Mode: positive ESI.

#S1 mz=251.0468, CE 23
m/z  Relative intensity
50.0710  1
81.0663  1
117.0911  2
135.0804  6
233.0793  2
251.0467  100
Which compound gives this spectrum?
Formula: undetermined. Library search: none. Eluted at 287 s.

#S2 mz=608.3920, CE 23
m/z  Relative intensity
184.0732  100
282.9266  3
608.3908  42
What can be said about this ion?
Ion formula probably C30H59NO9P+. Eluted at 287 s.
Fragment ions: 184.0732 C5H15NO4P+; 608.3908 precursor

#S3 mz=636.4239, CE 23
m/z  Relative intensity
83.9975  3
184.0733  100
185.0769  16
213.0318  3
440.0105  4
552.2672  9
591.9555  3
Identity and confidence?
Ion formula probably C32H63NO9P+. Class: Glycerophospholipids. Eluted at 288 s.
Fragment ions: 184.0733 C5H15NO4P+

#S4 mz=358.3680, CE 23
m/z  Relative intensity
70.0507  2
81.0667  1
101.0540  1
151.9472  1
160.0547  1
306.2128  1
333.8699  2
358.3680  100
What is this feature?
Ion formula probably C22H48NO2+. This scan alone may not settle the call. The spectrum may be mixed. Eluted at 288 s.

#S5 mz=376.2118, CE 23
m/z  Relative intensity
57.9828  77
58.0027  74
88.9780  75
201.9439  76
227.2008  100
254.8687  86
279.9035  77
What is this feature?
Ion formula probably C21H30NO5+. Eluted at 288 s.

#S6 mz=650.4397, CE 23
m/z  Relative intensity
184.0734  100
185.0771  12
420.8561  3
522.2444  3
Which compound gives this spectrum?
Likely the lipid PC 25:1;O (C33H64NO9P, [M+H]+). Eluted at 289 s.
Fragment ions: 184.0734 C5H15NO4P+

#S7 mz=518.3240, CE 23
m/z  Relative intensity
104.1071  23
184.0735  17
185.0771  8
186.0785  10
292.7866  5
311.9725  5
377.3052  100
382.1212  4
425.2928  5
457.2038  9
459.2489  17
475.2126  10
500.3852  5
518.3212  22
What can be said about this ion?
Ion formula probably C26H49NO7P+. Eluted at 289 s.
Fragment ions: 104.1071 C5H14NO+; 184.0735 C5H15NO4P+; 377.3052 C24H41O3+; 518.3212 precursor

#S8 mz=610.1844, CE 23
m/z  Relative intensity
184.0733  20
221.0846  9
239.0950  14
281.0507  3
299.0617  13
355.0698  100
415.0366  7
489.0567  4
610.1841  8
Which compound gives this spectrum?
Likely siloxane background ion. Eluted at 290 s.

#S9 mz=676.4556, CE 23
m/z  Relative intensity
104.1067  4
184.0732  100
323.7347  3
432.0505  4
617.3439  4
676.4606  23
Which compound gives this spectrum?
Composition C35H67NO9P+; not identified further. Class: Glycerophospholipids. This scan alone may not settle the call. Eluted at 291 s.
Fragment ions: 184.0732 C5H15NO4P+; 676.4606 precursor

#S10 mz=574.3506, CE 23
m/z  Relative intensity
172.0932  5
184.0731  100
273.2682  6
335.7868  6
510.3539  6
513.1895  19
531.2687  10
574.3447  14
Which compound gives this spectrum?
Ion formula probably C29H53NO8P+. Eluted at 292 s.
Fragment ions: 184.0731 C5H15NO4P+; 574.3447 precursor

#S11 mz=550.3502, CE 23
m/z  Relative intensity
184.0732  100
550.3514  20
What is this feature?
Likely the lipid PC 19:1 (C27H52NO8P, [M+H]+). Eluted at 293 s.
Fragment ions: 184.0732 C5H15NO4P+; 550.3514 precursor

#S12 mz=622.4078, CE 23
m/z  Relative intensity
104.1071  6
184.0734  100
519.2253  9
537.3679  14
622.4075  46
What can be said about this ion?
Tentatively the lipid PC 23:1;O (C31H60NO9P, [M+H]+). Eluted at 293 s.
Fragment ions: 104.1071 C5H14NO+; 184.0734 C5H15NO4P+; 622.4075 precursor

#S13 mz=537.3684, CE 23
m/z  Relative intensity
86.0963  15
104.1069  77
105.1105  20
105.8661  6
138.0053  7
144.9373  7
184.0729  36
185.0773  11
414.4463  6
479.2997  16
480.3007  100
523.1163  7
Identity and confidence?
Formula: undetermined. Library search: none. Eluted at 294 s.

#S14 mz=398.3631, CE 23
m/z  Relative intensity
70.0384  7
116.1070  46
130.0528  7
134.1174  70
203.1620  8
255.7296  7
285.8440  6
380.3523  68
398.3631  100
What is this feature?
Tentatively the lipid FA 18:1 amide of diisopropanolamine (C24H47NO3, [M+H]+). Eluted at 294 s.
Fragment ions: 116.1070 C6H14NO+; 134.1174 C6H16NO2+; 380.3523 C24H46NO2+ (loss of H2O); 398.3631 precursor

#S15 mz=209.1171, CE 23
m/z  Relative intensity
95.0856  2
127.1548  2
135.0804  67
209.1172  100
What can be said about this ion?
Likely formula C12H16O3 ([M+H]+, ion C12H17O3+). Eluted at 296 s.
Fragment ions: 135.0804 C9H11O+ (loss of C3H6O2); 209.1172 precursor

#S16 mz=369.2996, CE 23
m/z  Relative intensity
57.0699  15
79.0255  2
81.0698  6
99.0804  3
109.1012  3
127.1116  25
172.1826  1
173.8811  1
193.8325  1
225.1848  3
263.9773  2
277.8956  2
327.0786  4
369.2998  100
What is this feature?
Ion formula probably C22H41O4+. Eluted at 296 s.
Fragment ions: 57.0699 C4H9+; 81.0698 C6H9+; 99.0804 C6H11O+; 109.1012 C8H13+; 127.1116 C8H15O+; 225.1848 C14H25O2+; 369.2998 precursor

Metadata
Species: Homo sapiens
Instrument: Thermo Orbitrap Exploris 240
Material: cultured fibroblast cells
Strain: HFF-hTERT fibroblasts
Treatment: mock infection
Time: 24 hours post infection
Sample: infection status: Uninfected
Data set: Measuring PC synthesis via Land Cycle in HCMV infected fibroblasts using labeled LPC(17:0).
